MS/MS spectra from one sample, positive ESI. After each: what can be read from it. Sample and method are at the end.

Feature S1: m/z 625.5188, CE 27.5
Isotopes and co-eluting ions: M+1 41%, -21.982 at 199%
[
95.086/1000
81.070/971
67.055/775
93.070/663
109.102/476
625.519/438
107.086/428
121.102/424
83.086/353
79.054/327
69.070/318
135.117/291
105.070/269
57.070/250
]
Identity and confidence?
Peaks explained: 95.086 C7H11+, 81.070 C6H9+. Likely formula C41H70O5 ([M+H-H2O]+, ion C41H69O4+). Class: Glycerolipids. Confidence 0.90. It comes off at 1227 s.

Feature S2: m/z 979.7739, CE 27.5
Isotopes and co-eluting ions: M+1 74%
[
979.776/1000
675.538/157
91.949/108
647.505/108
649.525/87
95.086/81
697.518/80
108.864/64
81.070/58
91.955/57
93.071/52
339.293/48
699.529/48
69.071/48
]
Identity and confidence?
Main product ions: 699.529 C45H72NaO4+, 649.525 C43H69O4+, 339.293 C21H39O3+, 95.086 C7H11+, 93.071 C7H9+, 81.070 C6H9+. Ion formula probably C63H104NaO6+. It comes off at 1227 s.

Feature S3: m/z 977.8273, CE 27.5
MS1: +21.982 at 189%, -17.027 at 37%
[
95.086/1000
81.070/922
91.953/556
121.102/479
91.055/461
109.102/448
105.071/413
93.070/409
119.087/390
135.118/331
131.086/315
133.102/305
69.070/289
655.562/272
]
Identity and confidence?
Ion formula probably C62H109N2O6+. Another ion of the same compound would help confirm this. Confidence 0.80. It comes off at 1227 s.

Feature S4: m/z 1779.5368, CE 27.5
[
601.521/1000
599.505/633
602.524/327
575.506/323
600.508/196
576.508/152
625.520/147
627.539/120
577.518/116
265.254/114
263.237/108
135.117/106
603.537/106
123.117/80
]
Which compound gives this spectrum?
Composition C114H204NO12+; not identified further. Another ion of the same compound would help confirm this. Much of the strong signal is not assigned to this ion. It comes off at 1228 s.

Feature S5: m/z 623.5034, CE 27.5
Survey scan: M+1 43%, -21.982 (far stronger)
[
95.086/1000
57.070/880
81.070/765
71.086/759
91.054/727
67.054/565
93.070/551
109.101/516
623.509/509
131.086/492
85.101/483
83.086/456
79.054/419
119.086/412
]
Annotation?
Fragment formulas: 95.086 C7H11+, 57.070 C4H9+. Ion formula probably C41H67O4+. It comes off at 1229 s.

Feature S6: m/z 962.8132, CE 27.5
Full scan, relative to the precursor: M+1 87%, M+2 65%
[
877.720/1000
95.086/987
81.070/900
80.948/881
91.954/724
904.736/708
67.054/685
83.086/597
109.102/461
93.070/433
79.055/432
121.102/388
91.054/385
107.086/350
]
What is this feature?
Ion formula probably C62H108NO6+. This scan alone may not settle the call. Confidence 0.75. It comes off at 1229 s.

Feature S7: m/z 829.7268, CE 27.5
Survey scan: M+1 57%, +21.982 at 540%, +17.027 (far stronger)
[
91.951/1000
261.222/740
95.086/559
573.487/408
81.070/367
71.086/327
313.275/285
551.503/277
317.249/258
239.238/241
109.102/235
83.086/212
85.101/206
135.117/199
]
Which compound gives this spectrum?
Fragments: 261.222 C18H29O+, 95.086 C7H11+. Composition C53H97O6+; not identified further. Class: Glycerolipids. Confidence 1.00. It comes off at 1229 s.

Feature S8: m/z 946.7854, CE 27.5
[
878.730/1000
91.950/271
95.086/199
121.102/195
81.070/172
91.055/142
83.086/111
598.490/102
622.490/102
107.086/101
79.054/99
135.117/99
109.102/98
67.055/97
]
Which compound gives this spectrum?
Precursor loses C5H8 to 878.730. Peaks explained: 878.730 C56H96NO6+, 121.102 C9H13+, 95.086 C7H11+, 81.070 C6H9+. Ion formula probably C61H104NO6+. Confidence 0.66. The spectrum may be mixed. It comes off at 1229 s.

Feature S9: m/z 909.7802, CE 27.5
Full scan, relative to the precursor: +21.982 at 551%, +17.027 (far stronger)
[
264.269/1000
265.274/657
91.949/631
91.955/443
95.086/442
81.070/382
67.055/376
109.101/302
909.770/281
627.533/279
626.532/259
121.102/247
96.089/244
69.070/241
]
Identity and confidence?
Ion formula probably C59H103O6+. The selected precursor is its M+2 isotope peak. It comes off at 1229 s.

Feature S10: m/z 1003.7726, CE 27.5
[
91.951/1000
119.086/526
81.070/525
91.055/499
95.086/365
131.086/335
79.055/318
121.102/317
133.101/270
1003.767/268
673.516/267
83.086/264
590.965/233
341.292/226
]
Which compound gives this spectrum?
Composition C65H104NaO6+; not identified further. Class: Glycerolipids. Another ion of the same compound would help confirm this. Confidence 0.97. The spectrum may be mixed. It comes off at 1230 s.

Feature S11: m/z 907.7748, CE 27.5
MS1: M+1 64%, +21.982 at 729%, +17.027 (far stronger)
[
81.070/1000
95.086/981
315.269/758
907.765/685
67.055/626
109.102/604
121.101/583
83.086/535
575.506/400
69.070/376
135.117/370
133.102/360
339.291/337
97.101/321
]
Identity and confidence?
Small ions: 121.101 C9H13+, 109.102 C8H13+, 95.086 C7H11+, 81.070 C6H9+, 67.055 C5H7+. It comes off at 1231 s.

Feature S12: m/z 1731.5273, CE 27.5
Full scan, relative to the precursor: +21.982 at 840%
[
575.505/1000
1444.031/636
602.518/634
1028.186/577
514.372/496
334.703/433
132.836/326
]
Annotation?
Ion formula probably C110H204NO12+. Another ion of the same compound would help confirm this. Much of the strong signal is not assigned to this ion. It comes off at 1232 s.

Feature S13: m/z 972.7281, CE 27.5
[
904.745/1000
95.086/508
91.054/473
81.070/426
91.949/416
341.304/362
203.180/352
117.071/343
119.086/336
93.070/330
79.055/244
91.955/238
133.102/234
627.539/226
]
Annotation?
Small ions: 119.086 C9H11+, 117.071 C9H9+, 95.086 C7H11+, 91.054 C7H7+, 81.070 C6H9+. Possible markers: 91.054 (benzyl or tropylium). The spectrum may be mixed. It comes off at 1232 s.

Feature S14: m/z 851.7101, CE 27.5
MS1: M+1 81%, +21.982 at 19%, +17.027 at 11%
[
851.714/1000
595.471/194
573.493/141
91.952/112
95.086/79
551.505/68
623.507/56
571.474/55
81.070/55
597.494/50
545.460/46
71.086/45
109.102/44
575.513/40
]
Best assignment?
Fragment formulas: 595.471 C37H64NaO4+, 573.493 C37H65O4+. Likely formula C53H96O6 ([M+Na]+, ion C53H96NaO6+). Class: Glycerolipids. Confidence 0.81. It comes off at 1234 s.

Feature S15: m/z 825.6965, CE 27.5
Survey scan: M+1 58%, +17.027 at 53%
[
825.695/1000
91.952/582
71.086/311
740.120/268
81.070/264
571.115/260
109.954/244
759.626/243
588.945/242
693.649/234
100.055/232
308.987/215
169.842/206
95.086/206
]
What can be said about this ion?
Composition C51H94NaO6+; not identified further. Another ion of the same compound would help confirm this. Much of the strong signal is not assigned to this ion. It comes off at 1234 s.

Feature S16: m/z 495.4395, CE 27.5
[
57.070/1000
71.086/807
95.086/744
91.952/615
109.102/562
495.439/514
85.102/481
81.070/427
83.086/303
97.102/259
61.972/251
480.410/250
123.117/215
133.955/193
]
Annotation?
Main product ions: 95.086 C7H11+, 71.086 C5H11+, 57.070 C4H9+. Ion formula probably C31H59O4+. It comes off at 1234 s.

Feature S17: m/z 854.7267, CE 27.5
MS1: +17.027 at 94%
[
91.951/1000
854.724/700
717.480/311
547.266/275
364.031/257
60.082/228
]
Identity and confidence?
Ion formula probably C53H98NaO6+. The selected precursor is its M+1 isotope peak. It comes off at 1234 s.

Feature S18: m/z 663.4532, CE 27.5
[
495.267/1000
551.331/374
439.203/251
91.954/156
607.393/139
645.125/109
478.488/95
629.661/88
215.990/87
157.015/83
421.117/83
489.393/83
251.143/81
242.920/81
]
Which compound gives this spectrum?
Precursor loses C4H8 to 607.393. Peaks explained: 551.331 C34H48O4P+, 495.267 C30H40O4P+, 439.203 C26H32O4P+. Likely Tris(2,4-di-tert-butylphenyl)phosphate, CC(C)(C)c1ccc(OP(=O)(Oc2ccc(C(C)(C)C)cc2C(C)(C)C)Oc2ccc(C(C)(C)C)cc2C(C)(C)C)c(C(C)(C)C)c1 (C42H63O4P, [M+H]+). Confidence 0.73. It comes off at 1234 s.
Possible structures for C42H63O4P [M+H]+ (probability): Tris(2,4-di-tert-butylphenyl)phosphate, CC(C)(C)c1ccc(OP(=O)(Oc2ccc(C(C)(C)C)cc2C(C)(C)C)Oc2ccc(C(C)(C)C)cc2C(C)(C)C)c(C(C)(C)C)c1 (73%) | tris(3,5-ditert-butylphenyl) phosphate, CC(C)(C)c1cc(OP(=O)(Oc2cc(C(C)(C)C)cc(C(C)(C)C)c2)Oc2cc(C(C)(C)C)cc(C(C)(C)C)c2)cc(C(C)(C)C)c1 (4%) | something else (23%)

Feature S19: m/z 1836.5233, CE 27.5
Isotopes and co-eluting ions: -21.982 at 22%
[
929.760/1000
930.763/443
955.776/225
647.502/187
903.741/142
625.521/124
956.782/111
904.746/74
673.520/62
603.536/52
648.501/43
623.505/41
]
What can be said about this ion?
Composition C118H204NaO12+; not identified further. Another ion of the same compound would help confirm this. Much of the strong signal is not assigned to this ion. It comes off at 1236 s.

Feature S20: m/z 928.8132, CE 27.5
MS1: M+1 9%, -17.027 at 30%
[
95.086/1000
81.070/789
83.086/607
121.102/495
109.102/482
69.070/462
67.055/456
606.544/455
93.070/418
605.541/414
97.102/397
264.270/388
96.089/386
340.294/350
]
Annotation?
Small ions: 121.102 C9H13+, 109.102 C8H13+, 95.086 C7H11+, 83.086 C6H11+, 81.070 C6H9+. It comes off at 1237 s.

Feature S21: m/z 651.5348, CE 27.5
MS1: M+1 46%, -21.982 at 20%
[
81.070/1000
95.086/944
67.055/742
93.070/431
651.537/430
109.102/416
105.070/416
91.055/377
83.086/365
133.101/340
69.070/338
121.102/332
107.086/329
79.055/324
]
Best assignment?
Small ions: 109.102 C8H13+, 95.086 C7H11+, 93.070 C7H9+, 81.070 C6H9+, 67.055 C5H7+. Formula candidates: C43H71O4+ (96% of fragment height). It comes off at 1237 s.

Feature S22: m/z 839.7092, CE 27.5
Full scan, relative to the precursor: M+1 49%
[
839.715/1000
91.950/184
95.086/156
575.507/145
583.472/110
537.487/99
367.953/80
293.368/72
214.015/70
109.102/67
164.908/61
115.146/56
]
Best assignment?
Composition C52H96NaO6+; not identified further. Class: Glycerolipids. This scan alone may not settle the call. Confidence 0.95. It comes off at 1237 s.

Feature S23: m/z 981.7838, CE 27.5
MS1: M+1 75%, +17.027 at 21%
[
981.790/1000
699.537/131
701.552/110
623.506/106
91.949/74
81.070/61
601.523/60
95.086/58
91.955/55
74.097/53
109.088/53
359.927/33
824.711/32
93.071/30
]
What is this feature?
Small ions: 95.086 C7H11+, 93.071 C7H9+, 81.070 C6H9+, 74.097 C4H12N+. It comes off at 1237 s.

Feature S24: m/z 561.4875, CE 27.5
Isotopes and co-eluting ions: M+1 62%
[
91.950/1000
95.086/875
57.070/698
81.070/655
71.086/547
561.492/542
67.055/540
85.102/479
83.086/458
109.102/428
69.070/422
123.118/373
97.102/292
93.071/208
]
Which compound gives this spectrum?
Ion formula probably C36H65O4+. The call may need more than this one scan. Confidence 0.78. It comes off at 1237 s.

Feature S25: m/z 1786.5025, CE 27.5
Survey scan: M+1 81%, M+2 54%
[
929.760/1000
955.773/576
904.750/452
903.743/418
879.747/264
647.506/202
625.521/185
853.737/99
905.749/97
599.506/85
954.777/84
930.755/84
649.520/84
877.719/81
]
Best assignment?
Ion formula probably C116H201O12+. Another ion of the same compound would help confirm this. Much of the strong signal is not assigned to this ion. It comes off at 1239 s.

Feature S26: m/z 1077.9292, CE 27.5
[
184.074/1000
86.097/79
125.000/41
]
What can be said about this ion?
Ion formula probably C65H126N2O7P+. Confidence 0.64. It comes off at 1239 s.

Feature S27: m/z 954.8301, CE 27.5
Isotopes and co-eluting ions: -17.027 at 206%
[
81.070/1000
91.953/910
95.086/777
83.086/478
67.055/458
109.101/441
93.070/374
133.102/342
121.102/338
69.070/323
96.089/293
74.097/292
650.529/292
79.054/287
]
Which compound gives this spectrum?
Small ions: 95.086 C7H11+, 93.070 C7H9+, 83.086 C6H11+, 81.070 C6H9+, 67.055 C5H7+. It comes off at 1240 s.

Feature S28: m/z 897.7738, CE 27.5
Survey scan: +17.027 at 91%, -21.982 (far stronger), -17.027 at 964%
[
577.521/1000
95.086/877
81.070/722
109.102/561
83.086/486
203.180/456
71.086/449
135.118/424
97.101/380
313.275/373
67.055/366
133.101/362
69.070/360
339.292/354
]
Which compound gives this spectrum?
Ion formula probably C57H102NO6+. It comes off at 1240 s.

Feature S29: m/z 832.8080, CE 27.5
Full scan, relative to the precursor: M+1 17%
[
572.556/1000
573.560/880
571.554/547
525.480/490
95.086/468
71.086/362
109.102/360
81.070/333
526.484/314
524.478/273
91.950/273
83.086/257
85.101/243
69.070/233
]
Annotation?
Small ions: 109.102 C8H13+, 95.086 C7H11+, 83.086 C6H11+, 81.070 C6H9+, 71.086 C5H11+. It comes off at 1242 s.

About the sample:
Mass spectrometer: Thermo Q Exactive Orbitrap
Study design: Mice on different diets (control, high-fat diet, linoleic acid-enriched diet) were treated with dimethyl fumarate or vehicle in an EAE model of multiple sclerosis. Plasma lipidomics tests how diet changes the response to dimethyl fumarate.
Run type: pooled QC
Sample: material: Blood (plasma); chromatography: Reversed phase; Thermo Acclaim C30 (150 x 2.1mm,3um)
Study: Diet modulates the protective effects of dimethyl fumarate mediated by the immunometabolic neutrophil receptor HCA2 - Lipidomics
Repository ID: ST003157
